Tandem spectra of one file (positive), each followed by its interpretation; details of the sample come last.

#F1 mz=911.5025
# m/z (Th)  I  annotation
55.0547  13  C4H7+
56.0500  26  C3H6N+
69.0704  4  C5H9+
70.0655  64  C4H8N+
72.0811  91  C4H10N+
74.0603  17  C3H8NO+
84.0446  33  C4H6NO+
84.0809  37  C5H10N+
86.0965  100  C5H12N+
87.0554  8  C3H7N2O+
101.0710  18  C4H9N2O+
102.0552  19  C4H8NO2+
104.0529  21
110.0713  17  C5H8N3+
120.0808  89  C8H10N+
129.1023  29
130.1061  4
136.0757  24  C8H10NO+
173.0917  4  C7H13N2O3+
173.1285  40  C8H17N2O2+
201.1238  9  C9H17N2O3+
Which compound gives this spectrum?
Tentatively CC(C)CC(N)C(=O)NC(CC(C)C)C(=O)NC(C(=O)NC(C(=O)NC(Cc1ccc(O)cc1)C(=O)N1CCCC1C(=O)NC(Cc1c[nH]c2ccccc12)C(=O)O)C(C)C)C(C)C or a related isomer (C47H68N8O9, [M+Na]+). This ion alone may not settle the call. Eluted at 4.1 min.

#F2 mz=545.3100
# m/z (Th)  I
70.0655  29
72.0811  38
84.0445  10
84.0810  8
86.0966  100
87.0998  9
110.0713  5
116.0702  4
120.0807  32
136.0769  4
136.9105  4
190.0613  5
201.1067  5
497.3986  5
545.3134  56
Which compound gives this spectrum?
Low-mass fragments fit 120.0807 C8H10N+, 110.0713 C5H8N3+, 86.0966 C5H12N+, 84.0810 C5H10N+, 84.0445 C4H6NO+, 72.0811 C4H10N+, 70.0655 C4H8N+. Often a marker: 120.0807 (phenylalanine immonium), 86.0966 (leucine or isoleucine immonium), 70.0655 (proline immonium); isomers are possible. No formula scored well. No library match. Eluted at 4.1 min.

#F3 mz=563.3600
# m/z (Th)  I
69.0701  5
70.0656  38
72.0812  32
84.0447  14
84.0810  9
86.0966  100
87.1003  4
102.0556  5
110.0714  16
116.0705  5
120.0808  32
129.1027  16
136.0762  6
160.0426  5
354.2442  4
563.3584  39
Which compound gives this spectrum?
Low-mass fragments fit 136.0762 C8H10NO+, 120.0808 C8H10N+, 116.0705 C5H10NO2+, 110.0714 C5H8N3+, 102.0556 C4H8NO2+, 86.0966 C5H12N+, 84.0810 C5H10N+, 84.0447 C4H6NO+, 72.0812 C4H10N+, 70.0656 C4H8N+. Often a marker: 120.0808 (phenylalanine immonium), 110.0714 (histidine immonium), 86.0966 (leucine or isoleucine immonium); isomers are possible. No formula scored well. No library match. Eluted at 4.1 min.

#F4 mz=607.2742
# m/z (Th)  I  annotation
70.0655  21  C4H8N+
72.0812  20  C4H10N+
84.0446  8  C4H6NO+
84.0812  13  C5H10N+
86.0966  44  C5H12N+
120.0808  15  C8H10N+
124.0758  12  C7H10NO+
136.0757  11  C8H10NO+
164.0709  7  C9H10NO2+
180.1020  100  C10H14NO2+
301.1536  10
303.1705  39  C17H23N2O3+
359.1606  23
482.2297  8
563.2521  6
607.2723  18  precursor
What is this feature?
Likely formula C30H40N4O8 ([M+Na]+, ion C30H40N4NaO8+). This ion alone may not settle the call. Eluted at 4.1 min.

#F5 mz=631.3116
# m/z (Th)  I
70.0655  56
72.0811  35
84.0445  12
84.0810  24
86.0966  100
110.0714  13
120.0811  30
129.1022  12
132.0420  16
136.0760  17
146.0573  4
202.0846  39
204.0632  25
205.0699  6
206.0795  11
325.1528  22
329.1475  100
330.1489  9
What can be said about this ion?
Low-mass fragments fit 136.0760 C8H10NO+, 120.0811 C8H10N+, 110.0714 C5H8N3+, 86.0966 C5H12N+, 84.0810 C5H10N+, 84.0445 C4H6NO+, 72.0811 C4H10N+, 70.0655 C4H8N+. Often a marker: 136.0760 (tyrosine immonium), 120.0811 (phenylalanine immonium), 86.0966 (leucine or isoleucine immonium); isomers are possible. No formula scored well. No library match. Eluted at 4.2 min.

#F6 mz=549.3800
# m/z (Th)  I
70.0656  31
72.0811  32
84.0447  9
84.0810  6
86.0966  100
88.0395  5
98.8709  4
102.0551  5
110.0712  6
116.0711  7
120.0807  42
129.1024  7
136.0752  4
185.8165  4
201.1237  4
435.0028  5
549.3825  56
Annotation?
Low-mass fragments fit 120.0807 C8H10N+, 116.0711 C5H10NO2+, 110.0712 C5H8N3+, 102.0551 C4H8NO2+, 88.0395 C3H6NO2+, 86.0966 C5H12N+, 84.0810 C5H10N+, 84.0447 C4H6NO+, 72.0811 C4H10N+, 70.0656 C4H8N+. Often a marker: 120.0807 (phenylalanine immonium), 86.0966 (leucine or isoleucine immonium), 70.0656 (proline immonium); isomers are possible. Ranked ion formulas (unconfirmed): C33H49N4O3+ (score 0.09, explains 84%). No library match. Eluted at 4.1 min.

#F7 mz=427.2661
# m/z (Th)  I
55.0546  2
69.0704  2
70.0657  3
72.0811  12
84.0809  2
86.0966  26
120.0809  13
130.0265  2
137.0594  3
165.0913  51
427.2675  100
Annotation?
Low-mass fragments fit 120.0809 C8H10N+, 86.0966 C5H12N+, 72.0811 C4H10N+, 70.0657 C4H8N+. Often a marker: 120.0809 (phenylalanine immonium), 86.0966 (leucine or isoleucine immonium); isomers are possible. No formula scored well. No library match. Eluted at 4.2 min.

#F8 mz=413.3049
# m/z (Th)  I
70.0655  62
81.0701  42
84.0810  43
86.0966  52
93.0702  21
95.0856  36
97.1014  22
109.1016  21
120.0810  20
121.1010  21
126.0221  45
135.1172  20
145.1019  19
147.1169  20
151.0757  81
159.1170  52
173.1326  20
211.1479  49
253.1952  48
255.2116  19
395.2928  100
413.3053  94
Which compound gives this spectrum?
Low-mass fragments fit 173.1326 C13H17+, 159.1170 C12H15+, 147.1169 C11H15+, 145.1019 C11H13+, 135.1172 C10H15+, 121.1010 C9H13+, 120.0810 C8H10N+, 109.1016 C8H13+, 97.1014 C7H13+, 95.0856 C7H11+, 93.0702 C7H9+, 86.0966 C5H12N+, 84.0810 C5H10N+, 81.0701 C6H9+, 70.0655 C4H8N+. Often a marker: 120.0810 (phenylalanine immonium), 86.0966 (leucine or isoleucine immonium), 84.0810 (lysine or pipecolate immonium); isomers are possible. Ranked ion formulas (unconfirmed): C21H42N4O2P+ (score 0.20, explains 100%). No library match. Eluted at 4.1 min.

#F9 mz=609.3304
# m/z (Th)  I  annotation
70.0654  9  C4H8N+
72.0810  7  C4H10N+
86.0966  21  C5H12N+
120.0807  7  C8H10N+
124.0759  10  C7H10NO+
180.1021  100  C10H14NO2+
181.1055  7
303.1700  39  C17H23N2O3+
Which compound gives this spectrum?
Best ion formula, uncertain: C33H45N4O7+. Eluted at 4.1 min.

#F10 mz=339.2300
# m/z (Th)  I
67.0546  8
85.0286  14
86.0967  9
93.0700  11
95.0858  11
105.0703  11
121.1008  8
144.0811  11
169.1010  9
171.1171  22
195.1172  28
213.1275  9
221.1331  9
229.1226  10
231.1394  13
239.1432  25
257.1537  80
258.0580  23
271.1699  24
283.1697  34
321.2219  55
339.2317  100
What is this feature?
Low-mass fragments fit 171.1171 C13H15+, 169.1010 C13H13+, 121.1008 C9H13+, 105.0703 C8H9+, 95.0858 C7H11+, 93.0700 C7H9+, 86.0967 C5H12N+, 85.0286 C4H5O2+, 67.0546 C5H7+. No formula scored well. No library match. Eluted at 4.2 min.

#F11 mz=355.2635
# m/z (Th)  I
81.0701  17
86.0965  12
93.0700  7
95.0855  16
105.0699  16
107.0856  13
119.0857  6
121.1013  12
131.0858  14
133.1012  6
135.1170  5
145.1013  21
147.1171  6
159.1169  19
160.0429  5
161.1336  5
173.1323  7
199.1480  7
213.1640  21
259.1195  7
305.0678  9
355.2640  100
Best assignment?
Low-mass fragments fit 173.1323 C13H17+, 159.1169 C12H15+, 147.1171 C11H15+, 145.1013 C11H13+, 135.1170 C10H15+, 133.1012 C10H13+, 131.0858 C10H11+, 121.1013 C9H13+, 119.0857 C9H11+, 107.0856 C8H11+, 105.0699 C8H9+, 95.0855 C7H11+, 93.0700 C7H9+, 86.0965 C5H12N+, 81.0701 C6H9+. Often a marker: 86.0965 (leucine or isoleucine immonium); isomers are possible. No formula scored well. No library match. Eluted at 4.1 min.

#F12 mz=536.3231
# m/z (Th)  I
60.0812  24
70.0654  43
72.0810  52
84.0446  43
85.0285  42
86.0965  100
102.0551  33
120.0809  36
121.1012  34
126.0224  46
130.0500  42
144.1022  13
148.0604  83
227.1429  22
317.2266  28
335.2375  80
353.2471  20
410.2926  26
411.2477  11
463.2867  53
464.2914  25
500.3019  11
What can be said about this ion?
Precursor loses 2 H2O to 500.3019. Low-mass fragments fit 144.1022 C7H14NO2+, 130.0500 C5H8NO3+, 121.1012 C9H13+, 120.0809 C8H10N+, 102.0551 C4H8NO2+, 86.0965 C5H12N+, 85.0285 C4H5O2+, 84.0446 C4H6NO+, 72.0810 C4H10N+, 70.0654 C4H8N+, 60.0812 C3H10N+. Often a marker: 120.0809 (phenylalanine immonium), 86.0965 (leucine or isoleucine immonium), 85.0285 (the acylcarnitine marker); isomers are possible. No formula scored well. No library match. Eluted at 4.1 min.

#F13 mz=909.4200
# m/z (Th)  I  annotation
56.0500  11  C3H6N+
70.0655  81  C4H8N+
72.0812  44  C4H10N+
84.0445  27  C4H6NO+
84.0809  28  C5H10N+
86.0966  100  C5H12N+
87.0554  5  C3H7N2O+
101.0710  11  C4H9N2O+
102.0551  9  C4H8NO2+
104.0530  5
110.0714  18  C5H8N3+
120.0808  23  C8H10N+
129.1021  35
136.0758  23  C8H10NO+
143.1174  5  C7H15N2O+
159.0920  9  C10H11N2+
171.1131  4  C8H15N2O2+
Annotation?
Best ion formula, uncertain: C38H62N8NaO16+. This ion alone may not settle the call. Eluted at 4.1 min.

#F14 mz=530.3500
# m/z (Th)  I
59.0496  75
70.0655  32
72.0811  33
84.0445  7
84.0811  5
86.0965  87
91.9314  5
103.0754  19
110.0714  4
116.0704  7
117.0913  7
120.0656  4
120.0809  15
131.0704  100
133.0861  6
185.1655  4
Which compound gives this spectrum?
Low-mass fragments fit 133.0861 C6H13O3+, 131.0704 C6H11O3+, 120.0809 C8H10N+, 117.0913 C6H13O2+, 116.0704 C5H10NO2+, 103.0754 C5H11O2+, 86.0965 C5H12N+, 84.0445 C4H6NO+, 72.0811 C4H10N+, 70.0655 C4H8N+, 59.0496 C3H7O+. Often a marker: 120.0809 (phenylalanine immonium), 86.0965 (leucine or isoleucine immonium), 70.0655 (proline immonium); isomers are possible. Ranked ion formulas (unconfirmed): C28H52NO6S+ (score 0.33, explains 87%); C31H48NO6+ (score 0.17, explains 84%). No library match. Eluted at 4.1 min.

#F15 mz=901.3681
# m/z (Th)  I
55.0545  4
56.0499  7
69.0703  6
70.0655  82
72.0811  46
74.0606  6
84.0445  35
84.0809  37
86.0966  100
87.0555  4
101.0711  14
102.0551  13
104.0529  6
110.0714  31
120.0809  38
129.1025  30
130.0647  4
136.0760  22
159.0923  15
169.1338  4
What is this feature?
Low-mass fragments fit 159.0923 C10H11N2+, 136.0760 C8H10NO+, 120.0809 C8H10N+, 110.0714 C5H8N3+, 102.0551 C4H8NO2+, 101.0711 C4H9N2O+, 86.0966 C5H12N+, 84.0809 C5H10N+, 84.0445 C4H6NO+, 74.0606 C3H8NO+, 72.0811 C4H10N+, 70.0655 C4H8N+, 69.0703 C5H9+, 56.0499 C3H6N+. Often a marker: 136.0760 (tyrosine immonium), 120.0809 (phenylalanine immonium), 110.0714 (histidine immonium); isomers are possible. No formula scored well. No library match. Eluted at 4.1 min.

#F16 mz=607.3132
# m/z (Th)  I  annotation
70.0655  14  C4H8N+
72.0812  15  C4H10N+
84.0445  6  C4H6NO+
84.0809  6  C5H10N+
86.0966  28  C5H12N+
110.0715  6  C5H8N3+
120.0810  10  C8H10N+
124.0758  8  C7H10NO+
180.1021  100  C10H14NO2+
182.0819  5  C9H12NO3+
301.1552  5  C17H21N2O3+
303.1697  31  C17H23N2O3+
359.1622  12  C19H23N2O5+
482.2278  5  C26H32N3O6+
Which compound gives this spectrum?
Likely formula C33H42N4O7 ([M+H]+, ion C33H43N4O7+). Likely class: Tetrapyrroles and derivatives. A better scan would help confirm this. Eluted at 4.2 min.

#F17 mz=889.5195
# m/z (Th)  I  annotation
70.0655  100  C4H8N+
72.0811  46  C4H10N+
84.0810  20  C5H10N+
86.0966  84  C5H12N+
110.0715  9  C5H8N3+
120.0810  15  C8H10N+
129.1024  12
136.0759  27  C8H10NO+
159.0921  7  C10H11N2+
171.1493  9  C9H19N2O+
188.0708  9  C11H10NO2+
199.1441  8  C10H19N2O2+
199.1807  32  C11H23N2O+
205.0975  12  C11H13N2O2+
213.1601  11  C11H21N2O2+
227.1756  67  C12H23N2O2+
263.1399  9  C14H19N2O3+
277.1544  10  C15H21N2O3+
302.1497  75  C16H20N3O3+
326.2443  24  C17H32N3O3+
465.2137  8
489.3099  8
Annotation?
Tentatively CC(C)CC(N)C(=O)NC(CC(C)C)C(=O)NC(C(=O)NC(C(=O)NC(Cc1ccc(O)cc1)C(=O)N1CCCC1C(=O)NC(Cc1c[nH]c2ccccc12)C(=O)O)C(C)C)C(C)C or a related isomer (C47H68N8O9, [M+H]+). Eluted at 4.1 min.
Ranked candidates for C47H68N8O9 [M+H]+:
- CC(C)CC(N)C(=O)NC(CC(C)C)C(=O)NC(C(=O)NC(C(=O)NC(Cc1ccc(O)cc1)C(=O)N1CCCC1C(=O)NC(Cc1c[nH]c2ccccc12)C(=O)O)C(C)C)C(C)C: 0.63
- not listed: 0.37

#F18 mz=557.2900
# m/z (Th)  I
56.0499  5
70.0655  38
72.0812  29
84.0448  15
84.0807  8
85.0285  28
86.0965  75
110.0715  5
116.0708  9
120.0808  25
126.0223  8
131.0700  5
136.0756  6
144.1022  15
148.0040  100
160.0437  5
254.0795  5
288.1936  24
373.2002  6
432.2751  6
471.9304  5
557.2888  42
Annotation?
Low-mass fragments fit 144.1022 C7H14NO2+, 120.0808 C8H10N+, 116.0708 C5H10NO2+, 110.0715 C5H8N3+, 86.0965 C5H12N+, 85.0285 C4H5O2+, 84.0807 C5H10N+, 84.0448 C4H6NO+, 72.0812 C4H10N+, 70.0655 C4H8N+, 56.0499 C3H6N+. Often a marker: 120.0808 (phenylalanine immonium), 86.0965 (leucine or isoleucine immonium), 70.0655 (proline immonium); isomers are possible. No formula scored well. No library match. Eluted at 4.1 min.

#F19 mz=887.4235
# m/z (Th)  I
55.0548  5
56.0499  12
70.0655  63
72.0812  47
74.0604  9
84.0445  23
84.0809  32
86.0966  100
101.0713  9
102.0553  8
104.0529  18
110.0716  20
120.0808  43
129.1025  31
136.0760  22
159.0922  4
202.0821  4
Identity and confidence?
Low-mass fragments fit 136.0760 C8H10NO+, 120.0808 C8H10N+, 102.0553 C4H8NO2+, 101.0713 C4H9N2O+, 86.0966 C5H12N+, 84.0809 C5H10N+, 84.0445 C4H6NO+, 74.0604 C3H8NO+, 72.0812 C4H10N+, 70.0655 C4H8N+, 56.0499 C3H6N+, 55.0548 C4H7+. Often a marker: 136.0760 (tyrosine immonium), 120.0808 (phenylalanine immonium), 86.0966 (leucine or isoleucine immonium); isomers are possible. No formula scored well. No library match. Eluted at 4.2 min.

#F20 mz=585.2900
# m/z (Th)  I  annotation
70.0655  40  C4H8N+
72.0812  32  C4H10N+
84.0449  4  C4H6NO+
84.0810  19  C5H10N+
86.0965  100  C5H12N+
106.0656  9  C7H8N+
110.0715  17  C5H8N3+
114.0379  6
116.0704  36  C5H10NO2+
120.0809  54  C8H10N+
129.1019  6
136.0762  6  C8H10NO+
159.0912  5  C10H11N2+
160.0431  21
182.0814  26  C9H12NO3+
210.0763  6  C10H12NO4+
263.1393  7  C14H19N2O3+
295.1646  74  C15H23N2O4+
323.1588  31
442.2332  4  C24H32N3O5+
493.2456  5  C27H33N4O5+ loss of C3H8O3
541.2397  5
Best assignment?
Likely formula C30H40N4O8 ([M+H]+, ion C30H41N4O8+). Eluted at 4.2 min.

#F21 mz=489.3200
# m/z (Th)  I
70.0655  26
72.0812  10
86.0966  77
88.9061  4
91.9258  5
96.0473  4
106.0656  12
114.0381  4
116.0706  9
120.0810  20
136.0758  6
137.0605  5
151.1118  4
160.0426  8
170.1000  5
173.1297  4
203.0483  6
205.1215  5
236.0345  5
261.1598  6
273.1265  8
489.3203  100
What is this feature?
Low-mass fragments fit 137.0605 C8H9O2+, 136.0758 C8H10NO+, 120.0810 C8H10N+, 116.0706 C5H10NO2+, 106.0656 C7H8N+, 86.0966 C5H12N+, 72.0812 C4H10N+, 70.0655 C4H8N+. Often a marker: 120.0810 (phenylalanine immonium), 86.0966 (leucine or isoleucine immonium), 70.0655 (proline immonium); isomers are possible. No formula scored well. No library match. Eluted at 4.1 min.

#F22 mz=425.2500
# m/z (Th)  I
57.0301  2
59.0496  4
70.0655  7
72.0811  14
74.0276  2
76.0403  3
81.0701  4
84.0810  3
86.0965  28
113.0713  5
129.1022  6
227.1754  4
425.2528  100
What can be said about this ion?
Low-mass fragments fit 113.0713 C5H9N2O+, 86.0965 C5H12N+, 84.0810 C5H10N+, 81.0701 C6H9+, 72.0811 C4H10N+, 70.0655 C4H8N+, 59.0496 C3H7O+. Often a marker: 86.0965 (leucine or isoleucine immonium), 70.0655 (proline immonium); isomers are possible. Ranked ion formulas (unconfirmed): C18H37N2O9+ (score 0.41, explains 83%). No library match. Eluted at 4.1 min.

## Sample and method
Source: Mus musculus
Instrument: Q Exactive
Preparation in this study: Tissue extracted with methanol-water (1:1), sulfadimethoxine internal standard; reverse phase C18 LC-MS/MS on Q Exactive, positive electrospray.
Extract: methanol-water (1:1)
Method: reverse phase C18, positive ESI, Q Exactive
Material: caecum
Dataset: ABX 3D Mouse Plates 1-16
